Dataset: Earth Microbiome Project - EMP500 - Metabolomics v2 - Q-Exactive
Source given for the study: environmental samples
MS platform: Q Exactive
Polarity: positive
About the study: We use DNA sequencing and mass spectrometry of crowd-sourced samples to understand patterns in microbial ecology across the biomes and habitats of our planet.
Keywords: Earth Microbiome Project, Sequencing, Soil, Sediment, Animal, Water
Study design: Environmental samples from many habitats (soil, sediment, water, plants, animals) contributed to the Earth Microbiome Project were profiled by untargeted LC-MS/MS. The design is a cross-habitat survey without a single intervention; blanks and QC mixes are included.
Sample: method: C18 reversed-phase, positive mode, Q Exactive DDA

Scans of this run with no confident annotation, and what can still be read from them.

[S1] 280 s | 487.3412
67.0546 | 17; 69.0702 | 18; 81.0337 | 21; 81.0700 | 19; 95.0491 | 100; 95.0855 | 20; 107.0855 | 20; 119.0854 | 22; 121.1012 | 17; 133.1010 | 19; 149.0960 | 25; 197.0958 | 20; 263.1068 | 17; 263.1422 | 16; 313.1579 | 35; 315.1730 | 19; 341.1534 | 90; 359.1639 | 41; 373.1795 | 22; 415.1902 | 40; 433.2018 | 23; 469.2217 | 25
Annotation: Best ion formula, uncertain: C30H47O5+. Confidence 0.88.
Peak assignments: 67.0546 C5H7+; 69.0702 C5H9+; 81.0337 C5H5O+; 81.0700 C6H9+; 95.0491 C6H7O+; 95.0855 C7H11+; 107.0855 C8H11+; 119.0854 C9H11+; 149.0960 C10H13O+; 197.0958 C14H13O+; 263.1068 C18H15O2+; 263.1422 C19H19O+

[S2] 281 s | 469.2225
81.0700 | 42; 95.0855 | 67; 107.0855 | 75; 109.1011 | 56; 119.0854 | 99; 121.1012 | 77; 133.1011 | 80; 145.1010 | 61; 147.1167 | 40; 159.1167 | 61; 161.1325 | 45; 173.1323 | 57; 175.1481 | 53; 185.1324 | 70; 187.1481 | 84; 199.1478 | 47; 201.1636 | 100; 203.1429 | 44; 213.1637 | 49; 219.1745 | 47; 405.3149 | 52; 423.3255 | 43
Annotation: Tentative formulas, best first: C27H33O7+, score 0.71. If C27H33O7+: main product ions: 219.1745 C15H23O+, 213.1637 C16H21+, 203.1429 C14H19O+, 201.1636 C15H21+, 199.1478 C15H19+, 187.1481 C14H19+, 185.1324 C14H17+, 175.1481 C13H19+, 173.1323 C13H17+, 161.1325 C12H17+, 119.0854 C9H11+, 109.1011 C8H13+, 107.0855 C8H11+, 95.0855 C7H11+, 81.0700 C6H9+.

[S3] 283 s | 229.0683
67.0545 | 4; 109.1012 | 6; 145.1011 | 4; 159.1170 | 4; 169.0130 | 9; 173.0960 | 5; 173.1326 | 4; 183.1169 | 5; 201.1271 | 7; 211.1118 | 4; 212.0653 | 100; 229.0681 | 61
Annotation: Likely formula C14H12OS ([M+H]+, ion C14H13OS+). Confidence 0.73.
Ranked candidates for C14H12OS [M+H]+: 2,8-dimethyldibenzothiophene 5-oxide, Cc1ccc2c(c1)-c1cc(C)ccc1S2=O (16%); 2-methyl-9H-thioxanthene 10-oxide, Cc1ccc2c(c1)Cc1ccccc1S2=O (5%); 2-methylsulfinyl-9H-fluorene, CS(=O)c1ccc2c(c1)Cc1ccccc1-2 (3%); 3,7-dimethyldibenzothiophene 5-oxide, Cc1ccc2c(c1)S(=O)c1cc(C)ccc1-2 (3%); other (73%)
Peak assignments: 67.0545 C5H7+; 212.0653 C14H12S+•; 229.0681 C14H13OS+ precursor

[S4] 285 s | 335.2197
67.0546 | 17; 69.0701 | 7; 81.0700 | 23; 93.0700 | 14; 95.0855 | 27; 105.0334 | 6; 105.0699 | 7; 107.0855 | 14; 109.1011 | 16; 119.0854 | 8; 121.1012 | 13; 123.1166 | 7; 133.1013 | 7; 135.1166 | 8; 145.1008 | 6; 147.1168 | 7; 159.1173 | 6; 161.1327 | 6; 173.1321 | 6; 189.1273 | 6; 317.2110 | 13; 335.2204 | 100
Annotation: Likely formula C18H32O4 ([M+Na]+, ion C18H32NaO4+). Confidence 0.73.
Peak assignments: 67.0546 C5H7+; 69.0701 C5H9+; 81.0700 C6H9+; 93.0700 C7H9+; 95.0855 C7H11+; 105.0334 C7H5O+; 105.0699 C8H9+; 107.0855 C8H11+; 109.1011 C8H13+; 119.0854 C9H11+; 123.1166 C9H15+; 161.1327 C12H17+; 173.1321 C13H17+; 335.2204 C18H32NaO4+ precursor

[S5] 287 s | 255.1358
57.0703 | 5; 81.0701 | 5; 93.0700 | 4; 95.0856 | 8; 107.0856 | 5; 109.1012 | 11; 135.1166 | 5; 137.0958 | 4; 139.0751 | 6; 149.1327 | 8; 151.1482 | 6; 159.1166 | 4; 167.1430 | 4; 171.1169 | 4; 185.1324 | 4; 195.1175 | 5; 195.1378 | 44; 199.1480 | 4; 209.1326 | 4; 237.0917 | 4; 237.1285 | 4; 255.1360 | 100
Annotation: Small ions: 171.1169 C13H15+, 167.1430 C11H19O+, 151.1482 C11H19+, 149.1327 C11H17+, 137.0958 C9H13O+, 109.1012 C8H13+, 107.0856 C8H11+, 95.0856 C7H11+, 93.0700 C7H9+, 81.0701 C6H9+, 57.0703 C4H9+.

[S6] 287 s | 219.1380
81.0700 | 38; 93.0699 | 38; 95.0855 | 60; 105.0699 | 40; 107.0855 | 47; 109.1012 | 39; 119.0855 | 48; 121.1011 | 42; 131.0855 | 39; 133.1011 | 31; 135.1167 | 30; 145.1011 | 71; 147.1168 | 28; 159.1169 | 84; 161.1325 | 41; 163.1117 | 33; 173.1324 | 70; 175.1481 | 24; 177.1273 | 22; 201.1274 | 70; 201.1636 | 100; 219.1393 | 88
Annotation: The ion is C14H19O2+. Confidence 0.99.
Peak assignments: 81.0700 C6H9+; 93.0699 C7H9+; 95.0855 C7H11+; 105.0699 C8H9+; 107.0855 C8H11+; 109.1012 C8H13+; 119.0855 C9H11+; 131.0855 C10H11+ loss of C4H8O2; 161.1325 C12H17+ loss of C2H2O2; 163.1117 C11H15O+ loss of C3H4O; 173.1324 C13H17+ loss of CH2O2; 175.1481 C13H19+ loss of CO2; 177.1273 C12H17O+ loss of C2H2O; 201.1274 C14H17O+ loss of H2O; 219.1393 C14H19O2+ precursor

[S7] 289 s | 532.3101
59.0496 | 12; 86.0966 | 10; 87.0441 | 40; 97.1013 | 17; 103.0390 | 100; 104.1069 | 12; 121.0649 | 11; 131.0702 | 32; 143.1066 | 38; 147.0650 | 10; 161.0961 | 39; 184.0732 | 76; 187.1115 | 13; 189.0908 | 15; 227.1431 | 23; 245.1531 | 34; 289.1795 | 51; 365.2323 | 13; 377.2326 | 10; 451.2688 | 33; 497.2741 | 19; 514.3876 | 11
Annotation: Mass differences fit H2O + NH3 to 497.2741. Small ions: 147.0650 C6H11O4+, 143.1066 C8H15O2+, 131.0702 C6H11O3+, 121.0649 C8H9O+, 104.1069 C5H14NO+, 103.0390 C4H7O3+, 97.1013 C7H13+, 87.0441 C4H7O2+, 86.0966 C5H12N+, 59.0496 C3H7O+.

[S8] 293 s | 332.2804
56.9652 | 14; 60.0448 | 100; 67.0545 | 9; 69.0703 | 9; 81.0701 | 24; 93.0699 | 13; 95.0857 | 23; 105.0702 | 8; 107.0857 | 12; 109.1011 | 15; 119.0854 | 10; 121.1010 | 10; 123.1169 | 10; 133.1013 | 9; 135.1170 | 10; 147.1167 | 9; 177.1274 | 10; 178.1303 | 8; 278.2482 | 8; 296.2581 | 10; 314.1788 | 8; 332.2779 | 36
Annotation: Best ion formula, uncertain: C18H38NO4+. This scan alone may not settle the call. Confidence 0.79.
Peak assignments: 60.0448 C2H6NO+; 67.0545 C5H7+; 69.0703 C5H9+; 81.0701 C6H9+; 93.0699 C7H9+; 95.0857 C7H11+; 105.0702 C8H9+; 107.0857 C8H11+; 109.1011 C8H13+; 119.0854 C9H11+; 123.1169 C9H15+; 177.1274 C12H17O+; 278.2482 C18H32NO+ loss of 3 H2O; 296.2581 C18H34NO2+ loss of 2 H2O; 332.2779 C18H38NO4+ precursor

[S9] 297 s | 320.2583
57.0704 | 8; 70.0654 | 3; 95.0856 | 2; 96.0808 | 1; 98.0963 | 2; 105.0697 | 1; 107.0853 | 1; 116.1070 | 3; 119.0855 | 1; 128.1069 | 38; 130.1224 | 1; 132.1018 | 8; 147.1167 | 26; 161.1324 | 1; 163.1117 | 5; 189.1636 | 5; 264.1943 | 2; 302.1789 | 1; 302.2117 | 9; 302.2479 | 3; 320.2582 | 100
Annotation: Tentatively CC(Cc1ccc(C(C)(C)C)cc1)C[N+]1([O-])CC(C)OC(C)C1 (C20H33NO2, [M+H]+). Confidence 0.67.
Ranked candidates for C20H33NO2 [M+H]+: CC(Cc1ccc(C(C)(C)C)cc1)C[N+]1([O-])CC(C)OC(C)C1 (67%); other (33%)
Peak assignments: 57.0704 C4H9+; 70.0654 C4H8N+; 95.0856 C7H11+; 98.0963 C6H12N+; 116.1070 C6H14NO+; 128.1069 C7H14NO+; 132.1018 C6H14NO2+; 163.1117 C11H15O+; 189.1636 C14H21+; 302.2479 C20H32NO+ loss of H2O; 320.2582 C20H34NO2+ precursor

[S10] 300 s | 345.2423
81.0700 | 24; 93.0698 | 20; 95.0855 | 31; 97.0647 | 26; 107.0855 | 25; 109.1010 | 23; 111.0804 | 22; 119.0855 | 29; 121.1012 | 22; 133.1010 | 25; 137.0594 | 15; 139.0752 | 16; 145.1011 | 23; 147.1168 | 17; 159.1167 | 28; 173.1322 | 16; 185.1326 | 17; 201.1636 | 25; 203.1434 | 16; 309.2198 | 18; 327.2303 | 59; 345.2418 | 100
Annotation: The ion is C22H33O3+. Confidence 1.00.
Ranked candidates for C22H32O3 [M+H]+: Medrysone, CC(=O)C1CCC2C3CC(C)C4=CC(=O)CCC4(C)C3C(O)CC12C (15%); other (85%)
Peak assignments: 81.0700 C6H9+; 93.0698 C7H9+; 95.0855 C7H11+; 97.0647 C6H9O+; 107.0855 C8H11+; 109.1010 C8H13+; 111.0804 C7H11O+; 119.0855 C9H11+; 137.0594 C8H9O2+; 139.0752 C8H11O2+; 173.1322 C13H17+; 185.1326 C14H17+; 201.1636 C15H21+; 203.1434 C14H19O+; 345.2418 C22H33O3+ precursor

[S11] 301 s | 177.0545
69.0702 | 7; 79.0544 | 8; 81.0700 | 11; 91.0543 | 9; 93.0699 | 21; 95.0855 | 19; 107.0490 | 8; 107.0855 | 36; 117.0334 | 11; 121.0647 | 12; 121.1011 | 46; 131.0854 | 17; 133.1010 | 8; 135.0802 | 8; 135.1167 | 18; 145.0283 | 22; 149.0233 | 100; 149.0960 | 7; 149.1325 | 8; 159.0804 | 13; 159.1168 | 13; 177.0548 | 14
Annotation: The ion is C10H9O3+.

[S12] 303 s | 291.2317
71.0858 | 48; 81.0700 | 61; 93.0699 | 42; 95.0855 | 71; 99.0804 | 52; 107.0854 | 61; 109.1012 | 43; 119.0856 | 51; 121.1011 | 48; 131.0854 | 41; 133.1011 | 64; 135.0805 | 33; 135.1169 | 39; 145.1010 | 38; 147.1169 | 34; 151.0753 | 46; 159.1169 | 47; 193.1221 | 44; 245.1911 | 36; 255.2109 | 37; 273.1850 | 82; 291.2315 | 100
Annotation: The ion is C19H31O2+. Confidence 1.00.
Peak assignments: 71.0858 C5H11+; 81.0700 C6H9+; 93.0699 C7H9+; 95.0855 C7H11+; 99.0804 C6H11O+; 107.0854 C8H11+; 109.1012 C8H13+; 119.0856 C9H11+; 131.0854 C10H11+; 135.0805 C9H11O+; 151.0753 C9H11O2+; 193.1221 C12H17O2+ loss of C7H14; 255.2109 C19H27+ loss of 2 H2O; 291.2315 C19H31O2+ precursor

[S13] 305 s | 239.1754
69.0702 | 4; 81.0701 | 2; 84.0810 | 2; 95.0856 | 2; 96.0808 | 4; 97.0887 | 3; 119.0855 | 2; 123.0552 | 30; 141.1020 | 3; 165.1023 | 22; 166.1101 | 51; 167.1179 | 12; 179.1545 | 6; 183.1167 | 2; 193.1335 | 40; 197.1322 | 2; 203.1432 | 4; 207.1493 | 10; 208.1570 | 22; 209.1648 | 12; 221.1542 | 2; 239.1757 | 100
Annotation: Likely formula C13H22N2O2 ([M+H]+, ion C13H23N2O2+). Confidence 0.82.
Ranked candidates for C13H22N2O2 [M+H]+: 1-methoxy-3,6-bis(2-methylpropyl)pyrazin-2-one, COn1c(CC(C)C)cnc(CC(C)C)c1=O (36%); other (64%)
Peak assignments: 69.0702 C5H9+; 81.0701 C6H9+; 95.0856 C7H11+; 96.0808 C6H10N+; 119.0855 C9H11+; 123.0552 C6H7N2O+; 141.1020 C7H13N2O+ loss of C6H10O; 165.1023 C9H13N2O+ loss of C4H10O; 166.1101 C9H14N2O+•; 167.1179 C9H15N2O+ loss of C4H8O; 179.1545 C11H19N2+ loss of C2H4O2; 193.1335 C11H17N2O+ loss of C2H6O; 207.1493 C12H19N2O+ loss of CH4O; 208.1570 C12H20N2O+•; 209.1648 C12H21N2O+ loss of CH2O; 239.1757 C13H23N2O2+ precursor

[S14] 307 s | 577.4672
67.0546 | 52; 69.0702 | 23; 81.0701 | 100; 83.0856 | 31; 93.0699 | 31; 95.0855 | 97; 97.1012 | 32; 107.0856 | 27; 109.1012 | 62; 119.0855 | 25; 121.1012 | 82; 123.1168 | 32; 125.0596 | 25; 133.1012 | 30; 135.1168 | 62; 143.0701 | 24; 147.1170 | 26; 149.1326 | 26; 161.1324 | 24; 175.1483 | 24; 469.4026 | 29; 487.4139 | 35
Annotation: Likely formula C32H64O8 ([M+H]+, ion C32H65O8+). Confidence 0.85.
Ranked candidates for C32H64O8 [M+H]+: OCC1(CO)CCCCCCCCCCCCCCCCCCCCC(CO)(CO)C(CO)(CO)C1(CO)CO (21%); cyclodotriacontane-1,1,2,2,3,3,4,4-octol, OC1(O)CCCCCCCCCCCCCCCCCCCCCCCCCCCCC(O)(O)C(O)(O)C1(O)O (7%); other (72%)
Peak assignments: 67.0546 C5H7+; 69.0702 C5H9+; 81.0701 C6H9+; 83.0856 C6H11+; 93.0699 C7H9+; 95.0855 C7H11+; 97.1012 C7H13+; 107.0856 C8H11+; 109.1012 C8H13+; 119.0855 C9H11+; 123.1168 C9H15+; 125.0596 C7H9O2+; 143.0701 C7H11O3+; 149.1326 C11H17+; 161.1324 C12H17+; 175.1483 C13H19+; 487.4139 C32H55O3+ loss of H10O5

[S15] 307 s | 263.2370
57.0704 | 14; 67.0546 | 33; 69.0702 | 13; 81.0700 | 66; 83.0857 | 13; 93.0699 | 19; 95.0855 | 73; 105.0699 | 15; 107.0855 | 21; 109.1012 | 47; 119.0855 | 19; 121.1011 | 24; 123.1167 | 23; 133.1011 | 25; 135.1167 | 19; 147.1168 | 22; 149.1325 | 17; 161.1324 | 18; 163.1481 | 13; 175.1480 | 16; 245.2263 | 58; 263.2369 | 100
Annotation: The ion is C18H31O+. Class: Fatty Acyls. Confidence 1.00.
Peak assignments: 57.0704 C4H9+; 67.0546 C5H7+; 69.0702 C5H9+; 81.0700 C6H9+; 83.0857 C6H11+; 93.0699 C7H9+; 95.0855 C7H11+; 105.0699 C8H9+; 107.0855 C8H11+; 109.1012 C8H13+; 119.0855 C9H11+; 123.1167 C9H15+; 149.1325 C11H17+; 161.1324 C12H17+; 163.1481 C12H19+; 175.1480 C13H19+ loss of C5H12O; 245.2263 C18H29+ loss of H2O; 263.2369 C18H31O+ precursor

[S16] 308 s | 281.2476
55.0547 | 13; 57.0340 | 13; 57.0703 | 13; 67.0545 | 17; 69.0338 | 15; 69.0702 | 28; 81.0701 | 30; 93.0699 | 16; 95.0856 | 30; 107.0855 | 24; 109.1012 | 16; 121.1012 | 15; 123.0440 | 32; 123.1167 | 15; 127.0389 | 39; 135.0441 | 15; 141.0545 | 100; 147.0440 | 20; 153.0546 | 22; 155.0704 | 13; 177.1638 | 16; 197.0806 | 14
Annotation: The ion is C18H33O2+. Confidence 0.98.
Peak assignments: 55.0547 C4H7+; 57.0340 C3H5O+; 57.0703 C4H9+; 67.0545 C5H7+; 69.0338 C4H5O+; 69.0702 C5H9+; 81.0701 C6H9+; 93.0699 C7H9+; 95.0856 C7H11+; 107.0855 C8H11+; 109.1012 C8H13+; 123.1167 C9H15+; 177.1638 C13H21+

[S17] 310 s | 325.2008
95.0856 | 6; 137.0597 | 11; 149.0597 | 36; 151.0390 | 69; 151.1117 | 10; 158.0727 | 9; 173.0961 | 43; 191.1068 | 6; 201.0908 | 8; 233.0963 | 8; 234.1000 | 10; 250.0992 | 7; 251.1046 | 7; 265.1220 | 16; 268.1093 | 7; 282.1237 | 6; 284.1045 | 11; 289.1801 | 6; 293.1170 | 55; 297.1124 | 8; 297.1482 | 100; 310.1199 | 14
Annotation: The ion is C18H29O5+. This scan alone may not settle the call.

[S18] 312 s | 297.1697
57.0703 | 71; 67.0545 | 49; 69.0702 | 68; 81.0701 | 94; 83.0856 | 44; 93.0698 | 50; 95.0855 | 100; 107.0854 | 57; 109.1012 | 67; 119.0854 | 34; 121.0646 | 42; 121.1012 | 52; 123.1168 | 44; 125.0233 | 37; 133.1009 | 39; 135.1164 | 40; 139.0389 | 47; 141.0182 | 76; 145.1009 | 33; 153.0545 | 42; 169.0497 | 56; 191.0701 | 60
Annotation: Likely formula C16H24O5 ([M+H]+, ion C16H25O5+). Confidence 0.82.
Peak assignments: 57.0703 C4H9+; 67.0545 C5H7+; 69.0702 C5H9+; 81.0701 C6H9+; 83.0856 C6H11+; 93.0698 C7H9+; 95.0855 C7H11+; 107.0854 C8H11+; 109.1012 C8H13+; 119.0854 C9H11+; 121.0646 C8H9O+; 123.1168 C9H15+; 125.0233 C6H5O3+; 139.0389 C7H7O3+; 141.0182 C6H5O4+; 153.0545 C8H9O3+; 169.0497 C8H9O4+

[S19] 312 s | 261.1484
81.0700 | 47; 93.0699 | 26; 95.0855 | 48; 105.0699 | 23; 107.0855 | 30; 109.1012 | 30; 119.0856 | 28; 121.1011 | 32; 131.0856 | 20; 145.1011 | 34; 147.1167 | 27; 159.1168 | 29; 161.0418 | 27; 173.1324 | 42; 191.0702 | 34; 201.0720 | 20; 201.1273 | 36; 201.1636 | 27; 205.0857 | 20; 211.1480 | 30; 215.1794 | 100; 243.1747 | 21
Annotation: The ion is C16H21O3+. Confidence 0.98.
Peak assignments: 81.0700 C6H9+; 93.0699 C7H9+; 95.0855 C7H11+; 105.0699 C8H9+; 107.0855 C8H11+; 109.1012 C8H13+; 119.0856 C9H11+; 131.0856 C10H11+; 173.1324 C13H17+ loss of C3H4O3; 191.0702 C11H11O3+ loss of C5H10; 201.1273 C14H17O+ loss of C2H4O2; 205.0857 C12H13O3+ loss of C4H8

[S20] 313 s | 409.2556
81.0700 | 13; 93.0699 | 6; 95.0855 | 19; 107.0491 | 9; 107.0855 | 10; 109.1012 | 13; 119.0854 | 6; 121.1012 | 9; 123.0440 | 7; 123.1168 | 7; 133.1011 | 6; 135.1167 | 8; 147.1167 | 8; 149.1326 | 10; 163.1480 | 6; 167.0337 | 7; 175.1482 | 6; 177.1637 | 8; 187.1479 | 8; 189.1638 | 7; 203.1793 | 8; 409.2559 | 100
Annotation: Best ion formula, uncertain: C21H38NaO6+. Another ion of the same compound would help confirm this. Confidence 0.86.
Peak assignments: 81.0700 C6H9+; 93.0699 C7H9+; 95.0855 C7H11+; 107.0491 C7H7O+; 107.0855 C8H11+; 109.1012 C8H13+; 119.0854 C9H11+; 123.0440 C7H7O2+; 123.1168 C9H15+; 149.1326 C11H17+; 163.1480 C12H19+; 167.0337 C8H7O4+; 175.1482 C13H19+; 177.1637 C13H21+; 187.1479 C14H19+; 189.1638 C14H21+; 203.1793 C15H23+; 409.2559 C21H38NaO6+ precursor

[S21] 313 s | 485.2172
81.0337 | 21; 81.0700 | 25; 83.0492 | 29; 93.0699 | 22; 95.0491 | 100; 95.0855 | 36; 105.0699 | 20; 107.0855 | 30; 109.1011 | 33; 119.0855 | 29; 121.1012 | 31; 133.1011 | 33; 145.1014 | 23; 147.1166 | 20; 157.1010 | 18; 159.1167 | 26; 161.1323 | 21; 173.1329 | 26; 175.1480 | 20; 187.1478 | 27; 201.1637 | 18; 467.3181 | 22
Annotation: Best ion formula, uncertain: C27H33O8+. Confidence 0.69.
Peak assignments: 81.0337 C5H5O+; 81.0700 C6H9+; 83.0492 C5H7O+; 93.0699 C7H9+; 95.0491 C6H7O+; 95.0855 C7H11+; 105.0699 C8H9+; 107.0855 C8H11+; 109.1011 C8H13+; 119.0855 C9H11+; 157.1010 C12H13+; 161.1323 C12H17+; 173.1329 C13H17+; 175.1480 C13H19+; 187.1478 C14H19+; 201.1637 C15H21+

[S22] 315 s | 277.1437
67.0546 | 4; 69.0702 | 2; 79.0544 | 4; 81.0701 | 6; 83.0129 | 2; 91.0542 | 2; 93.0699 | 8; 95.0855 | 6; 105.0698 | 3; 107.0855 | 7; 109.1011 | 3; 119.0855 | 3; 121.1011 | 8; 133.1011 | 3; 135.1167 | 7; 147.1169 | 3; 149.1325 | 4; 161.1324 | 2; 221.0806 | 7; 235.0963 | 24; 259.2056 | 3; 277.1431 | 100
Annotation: Best ion formula, uncertain: C16H21O4+. Confidence 0.57.
Peak assignments: 67.0546 C5H7+; 69.0702 C5H9+; 79.0544 C6H7+; 81.0701 C6H9+; 83.0129 C4H3O2+; 91.0542 C7H7+; 93.0699 C7H9+; 95.0855 C7H11+; 105.0698 C8H9+; 107.0855 C8H11+; 109.1011 C8H13+; 119.0855 C9H11+; 149.1325 C11H17+; 161.1324 C12H17+; 221.0806 C12H13O4+ loss of C4H8; 235.0963 C13H15O4+ loss of C3H6; 277.1431 C16H21O4+ precursor
